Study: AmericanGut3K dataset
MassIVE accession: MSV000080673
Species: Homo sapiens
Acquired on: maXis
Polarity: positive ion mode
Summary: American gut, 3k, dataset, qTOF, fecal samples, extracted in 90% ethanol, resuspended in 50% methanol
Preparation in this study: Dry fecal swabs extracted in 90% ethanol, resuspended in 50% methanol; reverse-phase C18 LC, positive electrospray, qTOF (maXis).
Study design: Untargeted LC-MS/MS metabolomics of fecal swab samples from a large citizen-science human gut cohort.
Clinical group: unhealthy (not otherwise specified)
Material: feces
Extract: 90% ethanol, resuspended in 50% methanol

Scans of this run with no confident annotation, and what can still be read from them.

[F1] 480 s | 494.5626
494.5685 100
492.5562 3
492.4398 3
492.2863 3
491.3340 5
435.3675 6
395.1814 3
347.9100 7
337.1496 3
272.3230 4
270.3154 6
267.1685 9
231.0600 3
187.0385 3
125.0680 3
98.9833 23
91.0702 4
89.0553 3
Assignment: Best ion formula, uncertain: C34H72N+. This scan alone may not settle the call.

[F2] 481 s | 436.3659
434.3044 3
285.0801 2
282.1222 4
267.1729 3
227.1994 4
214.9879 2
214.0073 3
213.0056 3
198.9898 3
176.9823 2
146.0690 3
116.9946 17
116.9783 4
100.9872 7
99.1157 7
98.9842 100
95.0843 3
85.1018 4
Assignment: Best ion formula, uncertain: C24H52O4P+. What was isolated is the M+1 isotope of that ion.

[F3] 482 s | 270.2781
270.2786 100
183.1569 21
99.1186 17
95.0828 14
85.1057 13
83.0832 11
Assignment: Best ion formula, uncertain: C17H36NO+.

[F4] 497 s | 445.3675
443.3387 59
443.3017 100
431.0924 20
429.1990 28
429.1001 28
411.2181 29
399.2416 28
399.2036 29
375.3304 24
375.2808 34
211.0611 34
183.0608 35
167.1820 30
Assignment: Best ion formula, uncertain: C29H49O3+. This scan alone may not settle the call.

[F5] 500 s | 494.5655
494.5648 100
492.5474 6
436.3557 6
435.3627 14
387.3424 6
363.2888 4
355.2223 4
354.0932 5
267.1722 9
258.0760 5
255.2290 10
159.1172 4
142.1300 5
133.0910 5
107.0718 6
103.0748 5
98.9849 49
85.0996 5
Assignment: Best ion formula, uncertain: C34H72N+.

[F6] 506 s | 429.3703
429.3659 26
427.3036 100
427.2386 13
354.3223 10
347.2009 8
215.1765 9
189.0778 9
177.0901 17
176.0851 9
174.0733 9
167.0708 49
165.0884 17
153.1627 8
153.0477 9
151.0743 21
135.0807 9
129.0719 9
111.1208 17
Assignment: Composition C29H49O2+; not identified further. This scan alone may not settle the call. Some main peaks are unassigned, so the spectrum may be mixed.

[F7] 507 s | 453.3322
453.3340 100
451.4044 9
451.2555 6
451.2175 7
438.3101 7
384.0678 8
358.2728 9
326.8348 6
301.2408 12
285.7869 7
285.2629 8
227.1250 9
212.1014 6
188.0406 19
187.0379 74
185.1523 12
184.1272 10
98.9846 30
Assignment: Best ion formula, uncertain: C28H46NaO3+. Another ion of the same compound would help confirm this.

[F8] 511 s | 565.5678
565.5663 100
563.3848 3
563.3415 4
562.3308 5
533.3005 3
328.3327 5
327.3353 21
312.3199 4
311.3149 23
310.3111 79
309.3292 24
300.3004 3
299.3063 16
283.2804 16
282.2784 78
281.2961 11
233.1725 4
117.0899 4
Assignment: [M+H]+ of C36H72N2O2; probably N-[2-(hexadecanoylamino)ethyl]octadecanamide, CCCCCCCCCCCCCCCCCC(=O)NCCNC(=O)CCCCCCCCCCCCCCC or a near isomer.
Peak assignments: 565.5663 precursor | 327.3353 C20H43N2O+ | 310.3111 C20H40NO+ | 299.3063 C18H39N2O+ | 282.2784 C18H36NO+ | 281.2961 C18H37N2+ | 117.0899 C6H13O2+
Ranked candidates for C36H72N2O2 [M+H]+: N-[2-(hexadecanoylamino)ethyl]octadecanamide, CCCCCCCCCCCCCCCCCC(=O)NCCNC(=O)CCCCCCCCCCCCCCC, p=0.72 | not listed, p=0.28

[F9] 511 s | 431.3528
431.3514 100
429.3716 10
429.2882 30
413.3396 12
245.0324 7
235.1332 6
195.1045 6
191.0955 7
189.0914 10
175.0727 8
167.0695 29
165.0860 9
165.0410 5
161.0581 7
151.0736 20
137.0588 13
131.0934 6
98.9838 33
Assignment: Best ion formula, uncertain: C28H47O3+.

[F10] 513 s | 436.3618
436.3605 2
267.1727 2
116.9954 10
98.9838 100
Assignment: C24H52O4P+; most likely C24H51O4P as [M+H]+. No structure assigned. What was isolated is the M+1 isotope of that ion.

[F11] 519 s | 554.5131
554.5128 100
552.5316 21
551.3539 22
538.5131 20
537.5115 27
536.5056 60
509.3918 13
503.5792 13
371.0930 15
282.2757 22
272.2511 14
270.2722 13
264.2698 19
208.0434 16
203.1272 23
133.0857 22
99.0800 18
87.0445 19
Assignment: C34H68NO4+; most likely C34H67NO4 as [M+H]+. No structure assigned.

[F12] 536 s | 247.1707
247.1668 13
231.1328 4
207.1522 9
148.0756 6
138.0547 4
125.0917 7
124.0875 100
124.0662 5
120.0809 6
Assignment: Best ion formula, uncertain: C16H23O2+. This scan alone may not settle the call.

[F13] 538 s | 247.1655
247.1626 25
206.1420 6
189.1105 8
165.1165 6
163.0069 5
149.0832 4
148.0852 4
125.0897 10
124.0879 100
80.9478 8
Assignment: Best ion formula, uncertain: C12H19N6+. This scan alone may not settle the call.

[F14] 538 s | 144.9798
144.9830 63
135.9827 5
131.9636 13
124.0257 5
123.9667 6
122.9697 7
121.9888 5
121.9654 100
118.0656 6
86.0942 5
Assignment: Likely inorganic or metal-containing ion.

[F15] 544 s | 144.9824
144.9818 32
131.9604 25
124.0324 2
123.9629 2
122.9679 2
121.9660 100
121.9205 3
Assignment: Likely inorganic or metal-containing ion.

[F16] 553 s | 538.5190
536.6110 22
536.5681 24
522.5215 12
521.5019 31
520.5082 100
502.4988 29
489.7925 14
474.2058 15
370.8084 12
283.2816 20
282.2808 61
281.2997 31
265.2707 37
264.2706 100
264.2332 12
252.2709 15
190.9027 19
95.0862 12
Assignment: Probably Cer 34:1;O2, C34H67NO3, as [M+H]+.

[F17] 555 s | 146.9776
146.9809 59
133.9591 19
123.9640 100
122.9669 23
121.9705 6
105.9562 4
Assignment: Likely inorganic or metal-containing ion.

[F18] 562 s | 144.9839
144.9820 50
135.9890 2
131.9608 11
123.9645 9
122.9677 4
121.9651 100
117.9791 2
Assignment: Likely inorganic or metal-containing ion.

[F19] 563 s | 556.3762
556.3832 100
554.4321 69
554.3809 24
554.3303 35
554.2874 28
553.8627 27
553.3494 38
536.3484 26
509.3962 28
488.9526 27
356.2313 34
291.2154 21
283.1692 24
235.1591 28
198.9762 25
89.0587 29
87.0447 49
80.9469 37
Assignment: Small ions: 89.0587 C4H9O2+, 87.0447 C4H7O2+. Often a marker: 89.0587 (polyethylene glycol unit); isomers are possible.

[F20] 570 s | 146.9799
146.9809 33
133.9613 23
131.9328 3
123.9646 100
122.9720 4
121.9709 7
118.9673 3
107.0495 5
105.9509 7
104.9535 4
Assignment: Likely inorganic or metal-containing ion.

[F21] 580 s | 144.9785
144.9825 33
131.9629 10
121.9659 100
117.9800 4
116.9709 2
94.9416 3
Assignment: Likely inorganic or metal-containing ion.

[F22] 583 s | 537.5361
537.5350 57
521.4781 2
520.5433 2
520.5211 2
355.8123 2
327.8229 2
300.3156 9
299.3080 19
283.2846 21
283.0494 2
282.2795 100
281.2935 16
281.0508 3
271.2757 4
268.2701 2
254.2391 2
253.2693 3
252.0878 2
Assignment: Best ion formula, uncertain: C34H69N2O2+. This scan alone may not settle the call.
Peak assignments: 537.5350 precursor | 282.2795 C18H36NO+ | 281.2935 C18H37N2+
Ranked candidates for C34H68N2O2 [M+H]+: N-[2-(hexadecanoylamino)ethyl]hexadecanamide, CCCCCCCCCCCCCCCC(=O)NCCNC(=O)CCCCCCCCCCCCCCC, p=0.24 | not listed, p=0.76

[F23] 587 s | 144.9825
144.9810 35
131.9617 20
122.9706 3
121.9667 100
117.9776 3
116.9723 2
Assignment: Likely inorganic or metal-containing ion.

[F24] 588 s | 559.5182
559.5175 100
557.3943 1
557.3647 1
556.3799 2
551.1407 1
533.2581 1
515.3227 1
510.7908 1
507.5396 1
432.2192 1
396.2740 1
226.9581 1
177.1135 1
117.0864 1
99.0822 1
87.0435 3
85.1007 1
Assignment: Composition C34H68N2NaO2+; not identified further. Another ion of the same compound would help confirm this.

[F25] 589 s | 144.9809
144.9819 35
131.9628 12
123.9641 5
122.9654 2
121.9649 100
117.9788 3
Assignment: Likely inorganic or metal-containing ion.
